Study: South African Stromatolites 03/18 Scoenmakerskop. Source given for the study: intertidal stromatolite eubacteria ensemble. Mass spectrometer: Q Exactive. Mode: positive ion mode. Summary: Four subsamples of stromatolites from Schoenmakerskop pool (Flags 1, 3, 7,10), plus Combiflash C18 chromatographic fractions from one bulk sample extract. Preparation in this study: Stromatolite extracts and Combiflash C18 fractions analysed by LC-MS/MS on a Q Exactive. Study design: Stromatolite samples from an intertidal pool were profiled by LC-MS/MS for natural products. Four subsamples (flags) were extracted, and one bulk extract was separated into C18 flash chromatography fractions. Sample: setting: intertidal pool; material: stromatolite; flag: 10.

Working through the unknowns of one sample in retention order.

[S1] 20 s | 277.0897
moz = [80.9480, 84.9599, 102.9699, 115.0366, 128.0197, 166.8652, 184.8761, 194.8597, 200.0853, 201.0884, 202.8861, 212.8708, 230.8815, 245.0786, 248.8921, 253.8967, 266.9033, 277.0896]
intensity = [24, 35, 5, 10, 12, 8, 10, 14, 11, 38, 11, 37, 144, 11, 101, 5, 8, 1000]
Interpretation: The ion is C9H18NaO8+. This ion alone may not settle the call.

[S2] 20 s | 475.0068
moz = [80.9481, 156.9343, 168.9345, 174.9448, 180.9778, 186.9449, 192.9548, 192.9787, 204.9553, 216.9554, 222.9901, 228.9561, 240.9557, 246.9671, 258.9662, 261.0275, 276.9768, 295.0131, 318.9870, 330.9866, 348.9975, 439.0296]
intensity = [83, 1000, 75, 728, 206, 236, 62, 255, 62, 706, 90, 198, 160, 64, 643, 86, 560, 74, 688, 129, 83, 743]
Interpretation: Likely inorganic or metal-containing ion. (p = 0.80)

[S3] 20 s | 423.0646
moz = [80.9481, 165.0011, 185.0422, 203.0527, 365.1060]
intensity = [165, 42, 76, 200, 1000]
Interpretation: Likely metal adduct ion. (p = 0.55)

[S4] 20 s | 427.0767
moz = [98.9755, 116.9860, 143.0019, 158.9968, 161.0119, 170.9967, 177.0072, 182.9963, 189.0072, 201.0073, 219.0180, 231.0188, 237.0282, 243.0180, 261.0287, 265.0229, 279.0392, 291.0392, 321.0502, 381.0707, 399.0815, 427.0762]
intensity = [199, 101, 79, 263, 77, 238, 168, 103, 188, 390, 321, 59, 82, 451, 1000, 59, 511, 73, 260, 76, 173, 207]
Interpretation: Likely metal adduct ion. (p = 0.58)

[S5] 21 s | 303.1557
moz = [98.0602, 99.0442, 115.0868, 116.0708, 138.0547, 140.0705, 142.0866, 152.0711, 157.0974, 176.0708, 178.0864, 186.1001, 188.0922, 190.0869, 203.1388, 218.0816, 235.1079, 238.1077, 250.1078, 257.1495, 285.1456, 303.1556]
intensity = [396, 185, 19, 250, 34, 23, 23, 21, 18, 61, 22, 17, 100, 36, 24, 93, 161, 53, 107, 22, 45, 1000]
ann = ["C5H8NO+", "C5H7O2+", "C5H11N2O+", "C5H10NO2+", "C7H8NO2+", "C7H10NO2+", "C7H12NO2+", "C8H10NO2+", "C7H13N2O2+", "C10H10NO2+", "C10H12NO2+", "", "C8H14NO4+", "C11H12NO2+", "C9H19N2O3+", "C12H12NO3+ (loss of CH11NO3)", "C12H15N2O3+ (loss of CH8O3)", "C12H16NO4+ (loss of CH7NO2)", "C13H16NO4+ (loss of 2 H2O + NH3)", "C12H21N2O4+ (loss of CH2O2)", "C13H21N2O5+ (loss of H2O)", "precursor"]
Interpretation: Tentatively Mycosporine glutaminol, COC1=C(NC(CO)CCC(N)=O)CC(O)(CO)CC1=O (C13H22N2O6, [M+H]+). Class: Carboxylic acids and derivatives. (p = 0.62).
Candidates for C13H22N2O6 [M+H]+, with the chance of each: Mycosporine glutaminol, COC1=C(NC(CO)CCC(N)=O)CC(O)(CO)CC1=O, p=0.62; Mycosporine-ornithine, COC1=C(NCCCC(N)C(=O)O)CC(O)(CO)CC1=O, p=0.07; something else, p=0.31

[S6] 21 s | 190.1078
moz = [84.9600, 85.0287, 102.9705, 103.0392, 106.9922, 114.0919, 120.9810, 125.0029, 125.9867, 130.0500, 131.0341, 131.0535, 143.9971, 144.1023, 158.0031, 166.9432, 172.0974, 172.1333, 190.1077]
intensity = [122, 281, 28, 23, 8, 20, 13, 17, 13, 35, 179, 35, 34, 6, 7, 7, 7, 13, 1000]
ann = ["", "C4H5O2+", "", "C4H7O3+ (loss of C4H9NO)", "", "C6H12NO+ (loss of C2H4O3)", "", "", "", "C5H8NO3+ (loss of C3H8O)", "C5H7O4+ (loss of C3H9N)", "", "", "", "", "", "", "", "precursor"]
Interpretation: Ion formula probably C8H16NO4+. This spectrum alone may not be enough to confirm it. (p = 0.84)

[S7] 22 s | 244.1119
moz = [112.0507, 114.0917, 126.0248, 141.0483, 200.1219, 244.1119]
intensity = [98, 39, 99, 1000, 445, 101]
ann = ["C4H6N3O+", "", "", "C6H9N2S+", "C9H18N3S+ (loss of CO2)", "precursor"]
Interpretation: Likely S-methyl-ergothioneine, CSc1ncc(CC(C(=O)[O-])[N+](C)(C)C)[nH]1 (C10H17N3O2S, [M+H]+). Class: Carboxylic acids and derivatives. (p = 0.71).
Candidates for C10H17N3O2S [M+H]+, with the chance of each: S-methyl-ergothioneine, CSc1ncc(CC(C(=O)[O-])[N+](C)(C)C)[nH]1, p=0.71; something else, p=0.29

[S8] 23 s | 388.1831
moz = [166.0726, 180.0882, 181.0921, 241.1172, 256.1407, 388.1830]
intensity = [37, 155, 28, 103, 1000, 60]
ann = ["", "C7H10N5O+", "", "C9H15N5O3+•", "C10H18N5O3+", "precursor"]
Interpretation: Likely formula C15H25N5O7 ([M+H]+, ion C15H26N5O7+). (p = 0.80)
